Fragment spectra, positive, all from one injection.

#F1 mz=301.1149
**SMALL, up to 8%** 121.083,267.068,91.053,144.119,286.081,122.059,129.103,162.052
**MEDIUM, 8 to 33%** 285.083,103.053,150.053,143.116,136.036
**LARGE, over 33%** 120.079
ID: Ion C16H17N2O4+, likely [M+H]+ of C16H16N2O4; structure open. This scan alone may not settle the call. Retention 3.6 min.

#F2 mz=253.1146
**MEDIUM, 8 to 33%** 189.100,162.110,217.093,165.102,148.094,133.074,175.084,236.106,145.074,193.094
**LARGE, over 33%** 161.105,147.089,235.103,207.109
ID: Neutral losses: H2O to 235.103, 2 H2O to 217.093, CH2O2 to 207.109, CH2O2 + H2O to 189.100. Ion C12H17N2O4+, likely [M+H]+ of C12H16N2O4; structure open. Retention 3.7 min.

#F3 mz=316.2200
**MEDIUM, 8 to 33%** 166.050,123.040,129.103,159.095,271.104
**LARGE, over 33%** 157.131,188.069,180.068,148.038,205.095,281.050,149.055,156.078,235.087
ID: Best ion formula, uncertain: C15H30N3O4+. This scan alone may not settle the call. Much of the strong signal is not assigned to this ion. Retention 3.5 min.

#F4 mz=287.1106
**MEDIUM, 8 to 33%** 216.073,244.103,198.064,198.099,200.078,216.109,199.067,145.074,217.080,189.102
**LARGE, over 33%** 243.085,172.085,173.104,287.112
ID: Best ion formula, uncertain: C14H15N4O3+. This scan alone may not settle the call. Retention 3.5 min.

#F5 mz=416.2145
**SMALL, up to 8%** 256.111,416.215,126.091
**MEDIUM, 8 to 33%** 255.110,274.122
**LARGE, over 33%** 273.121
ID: Best ion formula, uncertain: C22H30N3O5+. Retention 3.5 min.

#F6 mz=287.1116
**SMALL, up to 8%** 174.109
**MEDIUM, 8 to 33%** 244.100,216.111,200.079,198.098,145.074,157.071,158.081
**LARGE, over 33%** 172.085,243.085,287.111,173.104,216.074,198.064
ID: Composition C14H15N4O3+; not identified further. Retention 3.5 min.

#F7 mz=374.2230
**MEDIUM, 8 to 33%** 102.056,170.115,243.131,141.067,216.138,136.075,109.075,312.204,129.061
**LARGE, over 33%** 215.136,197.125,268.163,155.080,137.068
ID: Fragments with one fitting formula: 102.056 C4H8NO2+. No confident formula. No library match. Retention 3.5 min.

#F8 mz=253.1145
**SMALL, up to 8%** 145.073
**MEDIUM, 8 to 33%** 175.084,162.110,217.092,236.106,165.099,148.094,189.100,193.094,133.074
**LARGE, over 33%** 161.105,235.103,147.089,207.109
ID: Neutral losses: H2O to 235.103, 2 H2O to 217.092, CH2O2 to 207.109, CH2O2 + H2O to 189.100. No confident formula. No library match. Retention 3.7 min.

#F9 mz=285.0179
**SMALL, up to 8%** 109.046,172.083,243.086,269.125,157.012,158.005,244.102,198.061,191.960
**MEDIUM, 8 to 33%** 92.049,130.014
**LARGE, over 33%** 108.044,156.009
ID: [M+H]+ of C10H9ClN4O2S, probably Sulfachloropyridazine, Nc1ccc(S(=O)(=O)Nc2ccc(Cl)nn2)cc1. Class: Benzene and substituted derivatives. This scan alone may not settle the call. Retention 3.6 min.
Possible structures for C10H9ClN4O2S [M+H]+ (probability): Sulfachloropyridazine, Nc1ccc(S(=O)(=O)Nc2ccc(Cl)nn2)cc1, p=0.72; Sulfaclozine, Nc1ccc(S(=O)(=O)Nc2cncc(Cl)n2)cc1, p=0.09; other, p=0.19

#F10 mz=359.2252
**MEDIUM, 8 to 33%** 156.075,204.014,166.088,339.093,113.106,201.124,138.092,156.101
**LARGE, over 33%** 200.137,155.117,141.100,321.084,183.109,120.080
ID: Ion C16H31N4O5+, likely [M+H]+ of C16H30N4O5; structure open. This scan alone may not settle the call. Retention 3.4 min.

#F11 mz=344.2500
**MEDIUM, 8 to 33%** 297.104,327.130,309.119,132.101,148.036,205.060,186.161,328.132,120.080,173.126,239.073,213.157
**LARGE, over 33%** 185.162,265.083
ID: Composition C17H34N3O4+; not identified further. This scan alone may not settle the call. Much of the strong signal is not assigned to this ion. Retention 3.6 min.

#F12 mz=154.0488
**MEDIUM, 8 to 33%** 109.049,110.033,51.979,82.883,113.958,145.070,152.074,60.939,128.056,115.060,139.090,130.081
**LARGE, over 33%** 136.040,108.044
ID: Neutral losses: H2O to 136.040, CH2O2 to 108.044. Ion C7H8NO3+, likely [M+H]+ of C7H7NO3; structure open. Retention 3.3 min.

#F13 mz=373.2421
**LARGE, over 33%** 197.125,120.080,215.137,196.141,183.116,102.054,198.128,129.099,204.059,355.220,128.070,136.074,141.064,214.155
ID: Ion C17H33N4O5+, likely [M+H]+ of C17H32N4O5; structure open. This scan alone may not settle the call. Retention 3.5 min.

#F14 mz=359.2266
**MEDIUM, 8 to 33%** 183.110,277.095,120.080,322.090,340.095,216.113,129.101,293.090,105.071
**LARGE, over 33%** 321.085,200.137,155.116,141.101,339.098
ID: Best ion formula, uncertain: C16H31N4O5+. This scan alone may not settle the call. Retention 3.4 min.

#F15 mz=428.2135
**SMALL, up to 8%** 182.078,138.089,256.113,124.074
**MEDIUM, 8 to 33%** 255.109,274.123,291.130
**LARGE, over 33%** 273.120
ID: Composition C23H30N3O5+; not identified further. Much of the strong signal is not assigned to this ion. Retention 3.7 min.

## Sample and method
Sample origin: Homo sapiens
Instrument: maXis
Study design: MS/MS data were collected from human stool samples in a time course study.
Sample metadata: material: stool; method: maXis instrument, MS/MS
Title: Human Stool Study from Human Stool
Keywords: Human, Time Course, Stool
